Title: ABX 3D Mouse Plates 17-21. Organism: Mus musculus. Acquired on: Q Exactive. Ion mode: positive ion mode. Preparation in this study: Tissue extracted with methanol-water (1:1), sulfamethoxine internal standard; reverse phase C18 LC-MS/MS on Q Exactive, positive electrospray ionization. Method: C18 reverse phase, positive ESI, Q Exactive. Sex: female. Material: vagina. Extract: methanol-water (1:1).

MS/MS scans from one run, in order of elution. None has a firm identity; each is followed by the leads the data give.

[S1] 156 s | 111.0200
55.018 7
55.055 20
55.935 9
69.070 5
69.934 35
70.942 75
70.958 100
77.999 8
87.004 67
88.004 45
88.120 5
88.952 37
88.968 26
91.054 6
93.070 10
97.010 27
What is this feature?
Likely inorganic or metal-containing ion. This scan alone may not settle the call. Estimated probability 0.78.

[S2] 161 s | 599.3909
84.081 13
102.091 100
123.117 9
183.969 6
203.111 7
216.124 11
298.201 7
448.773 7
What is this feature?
Not annotated.

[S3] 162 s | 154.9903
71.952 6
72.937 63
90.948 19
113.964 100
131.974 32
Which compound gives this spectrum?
Likely inorganic or metal-containing ion. Estimated probability 0.80.

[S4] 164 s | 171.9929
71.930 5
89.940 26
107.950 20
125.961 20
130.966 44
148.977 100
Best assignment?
Likely inorganic or metal-containing ion. Estimated probability 0.80.

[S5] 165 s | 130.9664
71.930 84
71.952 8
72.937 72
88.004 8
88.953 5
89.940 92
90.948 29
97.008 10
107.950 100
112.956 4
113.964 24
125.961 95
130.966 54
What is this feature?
Likely inorganic or metal-containing ion. Estimated probability 0.80.

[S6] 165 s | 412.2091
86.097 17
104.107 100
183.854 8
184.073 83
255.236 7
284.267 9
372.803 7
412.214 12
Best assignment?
Tentatively the lipid LPC 9:1;O (C17H34NO8P, [M+H]+). Estimated probability 0.73.
Peak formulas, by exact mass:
m/z 412.214 C17H35NO8P+ (precursor)
m/z 184.073 C5H15NO4P+
m/z 104.107 C5H14NO+
m/z 86.097 C5H12N+

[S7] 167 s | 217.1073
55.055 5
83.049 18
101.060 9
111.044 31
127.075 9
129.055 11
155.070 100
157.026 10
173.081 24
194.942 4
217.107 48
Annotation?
[M+H]+ of C10H16O5; best candidate, uncertain: Lactone G (AA-DEG), O=C1CCCCC(=O)OCCOCCO1. Estimated probability 0.61.
Peak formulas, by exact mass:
m/z 217.107 C10H17O5+ (precursor)
m/z 173.081 C8H13O4+ (C2H4O lost)
m/z 155.070 C8H11O3+ (C2H6O2 lost)
m/z 129.055 C6H9O3+ (C4H8O2 lost)
m/z 127.075 C7H11O2+ (C3H6O3 lost)
m/z 111.044 C6H7O2+
m/z 101.060 C5H9O2+
m/z 83.049 C5H7O+
m/z 55.055 C4H7+
Ranked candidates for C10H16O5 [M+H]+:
Lactone G (AA-DEG), O=C1CCCCC(=O)OCCOCCO1: 0.61
none of these: 0.39

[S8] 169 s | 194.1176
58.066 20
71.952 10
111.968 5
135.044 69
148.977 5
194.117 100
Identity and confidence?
Likely formula C11H16NO2 ([M]+, ion C11H16NO2+). Estimated probability 0.80.
Peak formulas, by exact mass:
m/z 194.117 C11H16NO2+ (precursor)
m/z 135.044 C8H7O2+ (C3H9N lost)
m/z 58.066 C3H8N+
Ranked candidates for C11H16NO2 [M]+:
(4-carboxyphenyl)methyl-trimethylazanium, C[N+](C)(C)Cc1ccc(C(=O)O)cc1: 0.48
(3-carboxyphenyl)methyl-trimethylazanium, C[N+](C)(C)Cc1cccc(C(=O)O)c1: 0.03
none of these: 0.49

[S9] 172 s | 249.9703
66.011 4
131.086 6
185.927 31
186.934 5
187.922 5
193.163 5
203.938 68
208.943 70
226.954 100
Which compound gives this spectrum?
Likely inorganic or metal-containing ion. Estimated probability 0.80.

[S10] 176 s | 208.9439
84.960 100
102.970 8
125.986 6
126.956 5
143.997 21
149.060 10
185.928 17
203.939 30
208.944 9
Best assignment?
Likely inorganic or metal-containing ion. Estimated probability 0.80.

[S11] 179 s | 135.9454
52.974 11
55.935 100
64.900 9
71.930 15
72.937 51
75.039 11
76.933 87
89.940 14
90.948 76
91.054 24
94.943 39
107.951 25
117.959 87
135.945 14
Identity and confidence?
Likely inorganic or metal-containing ion. Estimated probability 0.80.

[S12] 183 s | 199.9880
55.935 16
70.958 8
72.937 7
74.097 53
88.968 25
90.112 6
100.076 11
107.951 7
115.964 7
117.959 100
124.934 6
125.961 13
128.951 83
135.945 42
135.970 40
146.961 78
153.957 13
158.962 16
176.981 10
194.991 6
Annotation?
Likely inorganic or metal-containing ion. Estimated probability 0.80.

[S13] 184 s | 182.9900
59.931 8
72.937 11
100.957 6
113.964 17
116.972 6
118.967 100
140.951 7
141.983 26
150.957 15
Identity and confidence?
Likely inorganic or metal-containing ion. Estimated probability 0.80.

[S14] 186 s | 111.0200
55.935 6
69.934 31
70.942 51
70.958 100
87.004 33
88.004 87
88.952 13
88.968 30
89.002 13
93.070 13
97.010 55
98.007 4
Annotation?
Likely inorganic or metal-containing ion. This scan alone may not settle the call. Estimated probability 0.78.

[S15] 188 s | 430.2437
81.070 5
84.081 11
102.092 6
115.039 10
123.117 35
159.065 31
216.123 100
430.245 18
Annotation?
[M+H]+ of C21H35NO8, probably COC(=O)CCC(=O)OCCN1C(C)(C)CC(OC(=O)CCC(=O)OC)CC1(C)C. Estimated probability 0.77.
Peak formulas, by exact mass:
m/z 430.245 C21H36NO8+ (precursor)
m/z 216.123 C10H18NO4+
m/z 159.065 C7H11O4+ (*CCOC(=O)CCC(=O)OC)
m/z 123.117 C9H15+
m/z 115.039 C5H7O3+ (*C(=O)CCC(=O)OC)
m/z 102.092 C5H12NO+
m/z 84.081 C5H10N+ tetrahydropyridinium (piperidine type)
m/z 81.070 C6H9+
Ranked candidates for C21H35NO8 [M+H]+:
COC(=O)CCC(=O)OCCN1C(C)(C)CC(OC(=O)CCC(=O)OC)CC1(C)C: 0.77
none of these: 0.23

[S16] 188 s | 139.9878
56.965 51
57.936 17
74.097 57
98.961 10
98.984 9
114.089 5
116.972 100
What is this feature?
Likely inorganic or metal-containing ion. This scan alone may not settle the call. Estimated probability 0.78.

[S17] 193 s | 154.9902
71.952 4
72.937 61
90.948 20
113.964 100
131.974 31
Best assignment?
Likely inorganic or metal-containing ion. Estimated probability 0.80.

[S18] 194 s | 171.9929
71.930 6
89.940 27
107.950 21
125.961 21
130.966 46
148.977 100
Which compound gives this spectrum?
Likely inorganic or metal-containing ion. Estimated probability 0.80.

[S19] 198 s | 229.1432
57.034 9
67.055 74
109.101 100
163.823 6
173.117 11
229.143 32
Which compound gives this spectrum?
Tentatively the lipid MG 9:2 (C12H20O4, [M+H]+). Estimated probability 0.52.
Peak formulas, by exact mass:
m/z 229.143 C12H21O4+ (precursor)
m/z 173.117 C9H17O3+ (C3H4O lost)
m/z 109.101 C8H13+
m/z 67.055 C5H7+
m/z 57.034 C3H5O+
